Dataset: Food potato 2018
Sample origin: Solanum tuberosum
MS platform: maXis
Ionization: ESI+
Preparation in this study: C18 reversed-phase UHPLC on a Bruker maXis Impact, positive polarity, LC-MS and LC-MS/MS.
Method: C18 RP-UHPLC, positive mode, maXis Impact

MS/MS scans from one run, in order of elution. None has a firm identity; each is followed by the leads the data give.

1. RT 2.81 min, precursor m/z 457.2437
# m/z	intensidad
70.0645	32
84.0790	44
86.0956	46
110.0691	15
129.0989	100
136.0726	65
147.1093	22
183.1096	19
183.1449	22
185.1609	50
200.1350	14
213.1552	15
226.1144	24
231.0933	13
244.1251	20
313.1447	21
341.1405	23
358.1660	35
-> Small ions: 86.0956 C5H12N+, 84.0790 C5H10N+, 70.0645 C4H8N+. Commonly read as 86.0956 (leucine or isoleucine immonium), 84.0790 (lysine or pipecolate immonium), 70.0645 (proline immonium), though other structures fit.

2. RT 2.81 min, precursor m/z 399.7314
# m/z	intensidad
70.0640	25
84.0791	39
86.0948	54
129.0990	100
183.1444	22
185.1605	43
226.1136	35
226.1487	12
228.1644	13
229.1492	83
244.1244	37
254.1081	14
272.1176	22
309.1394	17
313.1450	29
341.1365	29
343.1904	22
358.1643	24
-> Small ions: 86.0948 C5H12N+, 84.0791 C5H10N+, 70.0640 C4H8N+. Commonly read as 86.0948 (leucine or isoleucine immonium), 84.0791 (lysine or pipecolate immonium), 70.0640 (proline immonium), though other structures fit.

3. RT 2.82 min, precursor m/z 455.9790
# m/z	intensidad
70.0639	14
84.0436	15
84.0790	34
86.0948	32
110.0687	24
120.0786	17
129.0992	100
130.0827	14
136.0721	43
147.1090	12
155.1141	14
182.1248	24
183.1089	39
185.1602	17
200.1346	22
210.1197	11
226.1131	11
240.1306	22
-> Small ions: 86.0948 C5H12N+, 84.0790 C5H10N+, 70.0639 C4H8N+. Commonly read as 86.0948 (leucine or isoleucine immonium), 84.0790 (lysine or pipecolate immonium), though other structures fit.

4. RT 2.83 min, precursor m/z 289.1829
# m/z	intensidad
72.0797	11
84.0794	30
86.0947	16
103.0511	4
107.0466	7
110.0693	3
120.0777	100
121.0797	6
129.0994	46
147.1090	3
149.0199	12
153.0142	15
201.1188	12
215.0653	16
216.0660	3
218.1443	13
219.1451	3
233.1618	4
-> Small ions: 86.0947 C5H12N+, 84.0794 C5H10N+, 72.0797 C4H10N+. Commonly read as 86.0947 (leucine or isoleucine immonium), 84.0794 (lysine or pipecolate immonium), though other structures fit.

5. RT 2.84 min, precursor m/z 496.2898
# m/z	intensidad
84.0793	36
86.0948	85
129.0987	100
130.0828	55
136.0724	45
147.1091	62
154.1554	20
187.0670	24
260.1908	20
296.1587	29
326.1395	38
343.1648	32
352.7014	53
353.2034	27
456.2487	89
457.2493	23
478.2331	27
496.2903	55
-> Small ions: 86.0948 C5H12N+, 84.0793 C5H10N+. Commonly read as 86.0948 (leucine or isoleucine immonium), 84.0793 (lysine or pipecolate immonium), though other structures fit.

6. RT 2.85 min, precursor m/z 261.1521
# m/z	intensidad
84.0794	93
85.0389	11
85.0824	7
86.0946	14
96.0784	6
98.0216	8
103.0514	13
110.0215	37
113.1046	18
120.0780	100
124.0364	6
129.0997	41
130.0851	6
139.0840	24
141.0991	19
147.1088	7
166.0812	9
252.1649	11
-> Small ions: 86.0946 C5H12N+, 85.0389 C3H5N2O+, 84.0794 C5H10N+. Commonly read as 84.0794 (lysine or pipecolate immonium), though other structures fit.

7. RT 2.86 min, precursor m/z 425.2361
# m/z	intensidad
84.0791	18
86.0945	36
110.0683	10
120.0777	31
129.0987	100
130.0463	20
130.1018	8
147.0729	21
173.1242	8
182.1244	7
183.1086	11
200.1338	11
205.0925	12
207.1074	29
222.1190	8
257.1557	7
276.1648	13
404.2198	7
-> Best ion formula, uncertain: C18H34N4NaO6+. This ion alone may not settle the call. Estimated probability 0.56.
Assigned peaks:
  84.0791 C5H10N+
  86.0945 C5H12N+
  110.0683 C3H9N3Na+
  130.0463 C3H9NNaO3+
  182.1244 C7H17N3NaO+
  222.1190 C9H17N3NaO2+
  276.1648 C13H23N3NaO2+

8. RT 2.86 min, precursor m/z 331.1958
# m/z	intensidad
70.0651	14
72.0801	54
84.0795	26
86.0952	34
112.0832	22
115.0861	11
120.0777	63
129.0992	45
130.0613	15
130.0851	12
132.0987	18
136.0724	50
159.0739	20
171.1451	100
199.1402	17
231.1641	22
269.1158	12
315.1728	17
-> Small ions: 115.0861 C5H11N2O+, 86.0952 C5H12N+, 84.0795 C5H10N+, 72.0801 C4H10N+, 70.0651 C4H8N+. Commonly read as 86.0952 (leucine or isoleucine immonium), 84.0795 (lysine or pipecolate immonium), though other structures fit.

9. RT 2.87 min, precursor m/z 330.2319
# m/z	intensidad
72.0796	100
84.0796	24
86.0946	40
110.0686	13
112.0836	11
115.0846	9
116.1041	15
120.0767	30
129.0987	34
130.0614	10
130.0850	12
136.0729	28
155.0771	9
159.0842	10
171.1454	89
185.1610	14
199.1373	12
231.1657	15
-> Small ions: 115.0846 C5H11N2O+, 86.0946 C5H12N+, 84.0796 C5H10N+, 72.0796 C4H10N+. Commonly read as 86.0946 (leucine or isoleucine immonium), 84.0796 (lysine or pipecolate immonium), though other structures fit.

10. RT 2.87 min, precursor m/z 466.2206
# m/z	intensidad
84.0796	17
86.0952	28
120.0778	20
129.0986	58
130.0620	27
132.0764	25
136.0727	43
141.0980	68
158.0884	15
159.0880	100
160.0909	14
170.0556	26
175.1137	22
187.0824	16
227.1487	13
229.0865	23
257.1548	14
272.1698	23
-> Small ions: 86.0952 C5H12N+, 84.0796 C5H10N+. Commonly read as 86.0952 (leucine or isoleucine immonium), 84.0796 (lysine or pipecolate immonium), though other structures fit.

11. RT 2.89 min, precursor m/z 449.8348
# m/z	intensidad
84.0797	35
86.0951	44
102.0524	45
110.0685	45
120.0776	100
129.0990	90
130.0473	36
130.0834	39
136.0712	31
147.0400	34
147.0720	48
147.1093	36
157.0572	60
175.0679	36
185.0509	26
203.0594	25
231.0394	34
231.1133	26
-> Small ions: 86.0951 C5H12N+, 84.0797 C5H10N+. Commonly read as 86.0951 (leucine or isoleucine immonium), 84.0797 (lysine or pipecolate immonium), though other structures fit.

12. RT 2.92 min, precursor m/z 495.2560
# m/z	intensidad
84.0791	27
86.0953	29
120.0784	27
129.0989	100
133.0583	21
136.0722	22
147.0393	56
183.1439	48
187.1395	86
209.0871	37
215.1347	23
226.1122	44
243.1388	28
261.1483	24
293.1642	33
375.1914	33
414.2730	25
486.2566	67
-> Small ions: 86.0953 C5H12N+, 84.0791 C5H10N+. Commonly read as 86.0953 (leucine or isoleucine immonium), 84.0791 (lysine or pipecolate immonium), though other structures fit.

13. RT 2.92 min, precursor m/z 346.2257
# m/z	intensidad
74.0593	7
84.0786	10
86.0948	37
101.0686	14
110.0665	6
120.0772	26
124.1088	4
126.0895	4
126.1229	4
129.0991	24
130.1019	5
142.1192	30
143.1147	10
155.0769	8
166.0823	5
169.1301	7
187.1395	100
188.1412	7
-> Small ions: 86.0948 C5H12N+, 74.0593 C3H8NO+. Commonly read as 86.0948 (leucine or isoleucine immonium), though other structures fit.

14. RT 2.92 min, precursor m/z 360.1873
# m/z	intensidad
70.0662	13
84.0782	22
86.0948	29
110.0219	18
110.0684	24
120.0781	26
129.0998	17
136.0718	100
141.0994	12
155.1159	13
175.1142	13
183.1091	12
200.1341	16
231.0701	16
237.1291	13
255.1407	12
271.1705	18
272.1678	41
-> Small ions: 86.0948 C5H12N+, 70.0662 C4H8N+. Commonly read as 86.0948 (leucine or isoleucine immonium), though other structures fit.

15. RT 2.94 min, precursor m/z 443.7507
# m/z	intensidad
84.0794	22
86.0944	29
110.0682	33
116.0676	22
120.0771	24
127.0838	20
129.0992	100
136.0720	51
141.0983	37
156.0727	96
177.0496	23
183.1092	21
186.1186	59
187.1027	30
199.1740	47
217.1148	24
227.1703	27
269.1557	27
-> Small ions: 86.0944 C5H12N+, 84.0794 C5H10N+. Commonly read as 86.0944 (leucine or isoleucine immonium), 84.0794 (lysine or pipecolate immonium), though other structures fit.

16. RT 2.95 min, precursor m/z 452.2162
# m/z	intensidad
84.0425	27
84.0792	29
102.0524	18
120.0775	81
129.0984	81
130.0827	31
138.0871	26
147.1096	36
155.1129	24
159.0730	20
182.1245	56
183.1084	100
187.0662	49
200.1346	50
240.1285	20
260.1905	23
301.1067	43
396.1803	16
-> Small ions: 84.0792 C5H10N+. Commonly read as 84.0792 (lysine or pipecolate immonium), though other structures fit.

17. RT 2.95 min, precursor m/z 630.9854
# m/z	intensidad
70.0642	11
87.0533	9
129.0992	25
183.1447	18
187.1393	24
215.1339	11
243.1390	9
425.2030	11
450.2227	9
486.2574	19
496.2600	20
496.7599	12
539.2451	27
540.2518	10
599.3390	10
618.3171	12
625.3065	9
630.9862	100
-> Small ions: 87.0533 C3H7N2O+, 70.0642 C4H8N+. Commonly read as 70.0642 (proline immonium), though other structures fit.

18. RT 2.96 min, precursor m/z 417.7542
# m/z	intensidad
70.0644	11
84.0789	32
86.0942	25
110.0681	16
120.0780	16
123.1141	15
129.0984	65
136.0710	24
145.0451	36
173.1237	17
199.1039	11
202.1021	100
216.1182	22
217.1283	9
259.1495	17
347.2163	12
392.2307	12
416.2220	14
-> Small ions: 84.0789 C5H10N+, 70.0644 C4H8N+. Commonly read as 84.0789 (lysine or pipecolate immonium), though other structures fit.

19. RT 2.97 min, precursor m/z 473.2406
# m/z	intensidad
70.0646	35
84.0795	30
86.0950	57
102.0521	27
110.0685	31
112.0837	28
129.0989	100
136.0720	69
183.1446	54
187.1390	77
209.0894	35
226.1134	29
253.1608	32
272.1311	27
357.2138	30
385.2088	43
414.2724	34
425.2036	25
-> Small ions: 86.0950 C5H12N+, 84.0795 C5H10N+, 70.0646 C4H8N+. Commonly read as 86.0950 (leucine or isoleucine immonium), 84.0795 (lysine or pipecolate immonium), 70.0646 (proline immonium), though other structures fit.

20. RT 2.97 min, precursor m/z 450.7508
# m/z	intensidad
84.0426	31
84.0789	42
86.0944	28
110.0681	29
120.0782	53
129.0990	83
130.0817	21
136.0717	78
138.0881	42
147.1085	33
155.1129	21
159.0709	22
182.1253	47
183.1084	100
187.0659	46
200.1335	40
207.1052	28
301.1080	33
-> Small ions: 86.0944 C5H12N+, 84.0789 C5H10N+. Commonly read as 86.0944 (leucine or isoleucine immonium), 84.0789 (lysine or pipecolate immonium), though other structures fit.

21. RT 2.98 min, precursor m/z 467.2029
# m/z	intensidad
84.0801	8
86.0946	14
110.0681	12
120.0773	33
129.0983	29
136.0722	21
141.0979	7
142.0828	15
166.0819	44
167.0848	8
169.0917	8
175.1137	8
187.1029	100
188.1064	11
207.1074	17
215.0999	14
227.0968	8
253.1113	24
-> Small ions: 86.0946 C5H12N+, 84.0801 C5H10N+.

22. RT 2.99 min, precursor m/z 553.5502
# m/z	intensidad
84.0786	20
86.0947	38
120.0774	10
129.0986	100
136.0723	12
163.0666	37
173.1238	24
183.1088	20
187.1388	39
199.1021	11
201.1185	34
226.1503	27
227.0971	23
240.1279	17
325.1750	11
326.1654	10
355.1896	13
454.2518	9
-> Small ions: 86.0947 C5H12N+. Commonly read as 86.0947 (leucine or isoleucine immonium), though other structures fit.

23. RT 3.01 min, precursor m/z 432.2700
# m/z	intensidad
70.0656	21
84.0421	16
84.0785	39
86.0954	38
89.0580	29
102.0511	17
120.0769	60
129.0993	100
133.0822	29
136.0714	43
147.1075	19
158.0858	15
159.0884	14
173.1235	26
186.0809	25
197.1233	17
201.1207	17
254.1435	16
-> Small ions: 89.0580 C4H9O2+, 86.0954 C5H12N+, 70.0656 C4H8N+. Commonly read as 89.0580 (polyethylene glycol unit), 86.0954 (leucine or isoleucine immonium), 70.0656 (proline immonium), though other structures fit.

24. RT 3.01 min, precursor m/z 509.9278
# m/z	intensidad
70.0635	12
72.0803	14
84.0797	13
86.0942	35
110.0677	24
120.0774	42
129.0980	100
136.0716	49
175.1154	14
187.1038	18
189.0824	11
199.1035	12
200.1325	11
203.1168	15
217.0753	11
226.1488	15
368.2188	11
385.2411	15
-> Small ions: 84.0797 C5H10N+, 72.0803 C4H10N+, 70.0635 C4H8N+.

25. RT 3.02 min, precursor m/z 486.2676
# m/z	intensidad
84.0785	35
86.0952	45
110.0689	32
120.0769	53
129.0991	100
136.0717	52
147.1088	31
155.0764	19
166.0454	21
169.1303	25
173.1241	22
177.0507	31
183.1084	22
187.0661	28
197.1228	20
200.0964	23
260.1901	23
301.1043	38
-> Small ions: 86.0952 C5H12N+. Commonly read as 86.0952 (leucine or isoleucine immonium), though other structures fit.
